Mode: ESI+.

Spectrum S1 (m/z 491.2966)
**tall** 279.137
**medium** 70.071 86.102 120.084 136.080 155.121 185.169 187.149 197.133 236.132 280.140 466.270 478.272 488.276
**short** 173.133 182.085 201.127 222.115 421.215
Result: Formula candidates: C27H43N2O4S+, score 0.08. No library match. Elutes at 3.4 min.

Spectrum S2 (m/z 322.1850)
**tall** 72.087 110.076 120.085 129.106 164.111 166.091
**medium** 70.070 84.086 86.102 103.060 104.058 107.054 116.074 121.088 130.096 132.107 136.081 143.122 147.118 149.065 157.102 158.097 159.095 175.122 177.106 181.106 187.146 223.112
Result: No formula scored well. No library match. Elutes at 3.3 min.

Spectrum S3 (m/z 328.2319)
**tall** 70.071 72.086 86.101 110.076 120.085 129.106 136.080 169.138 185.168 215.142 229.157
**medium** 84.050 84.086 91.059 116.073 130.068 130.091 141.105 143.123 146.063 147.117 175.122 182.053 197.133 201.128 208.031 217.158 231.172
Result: Ion formula probably C14H34NO7+. This spectrum alone may not be enough to confirm it. Some main peaks are unassigned, so the spectrum may be mixed. Elutes at 3.2 min.

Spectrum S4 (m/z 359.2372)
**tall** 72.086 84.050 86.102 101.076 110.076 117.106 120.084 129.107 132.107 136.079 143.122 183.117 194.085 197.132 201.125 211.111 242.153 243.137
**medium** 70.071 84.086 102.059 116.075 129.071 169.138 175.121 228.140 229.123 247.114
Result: No formula scored well. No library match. Elutes at 3.2 min.

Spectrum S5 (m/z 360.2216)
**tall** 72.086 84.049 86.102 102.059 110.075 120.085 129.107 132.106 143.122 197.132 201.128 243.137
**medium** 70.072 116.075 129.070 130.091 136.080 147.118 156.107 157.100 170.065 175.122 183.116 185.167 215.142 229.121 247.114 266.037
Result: Ion formula probably C21H30NO4+. This spectrum alone may not be enough to confirm it. Some main peaks are unassigned, so the spectrum may be mixed. Elutes at 3.2 min.

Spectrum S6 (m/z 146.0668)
**tall** 128.054 [C6H10NS+ loss of H2O] 129.051 146.064 [precursor]
**medium** 91.059 [C4H11S+ loss of C2HNO] 101.044 [C5H9S+ loss of CH3NO] 105.049 117.061 130.047
**short** 118.069 [C5H12NS+ loss of CO]
Result: Ion C6H12NOS+, likely [M+H]+ of C6H11NOS; structure open. Elutes at 3.2 min.

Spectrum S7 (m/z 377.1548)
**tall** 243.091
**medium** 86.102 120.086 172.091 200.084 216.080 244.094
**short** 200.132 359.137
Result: Formula candidates: C19H25N2O4S+, score 0.33. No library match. Elutes at 3.3 min.

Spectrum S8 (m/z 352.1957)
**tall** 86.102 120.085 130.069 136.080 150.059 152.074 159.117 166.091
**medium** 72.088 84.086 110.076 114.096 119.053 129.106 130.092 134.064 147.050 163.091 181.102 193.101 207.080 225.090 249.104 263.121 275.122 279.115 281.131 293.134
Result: Formula candidates: C19H30NO3S+, score 0.46. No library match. Elutes at 3.3 min.

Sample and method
Source: Mus musculus
Acquired on: impact
Study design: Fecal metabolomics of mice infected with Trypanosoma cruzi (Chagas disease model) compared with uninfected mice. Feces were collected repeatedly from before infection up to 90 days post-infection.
Time: day 24 post-infection
Latitude and longitude as deposited: 32.84 N, 117.26 W
Extract: 50% methanol
Treatment: uninfected control
Infection phase: post
Method: LC-MS C18 positive ESI, maXis Impact
Health: healthy
Material: feces
Tags: Chagas, fecal, Trypanosoma cruzi
Accession: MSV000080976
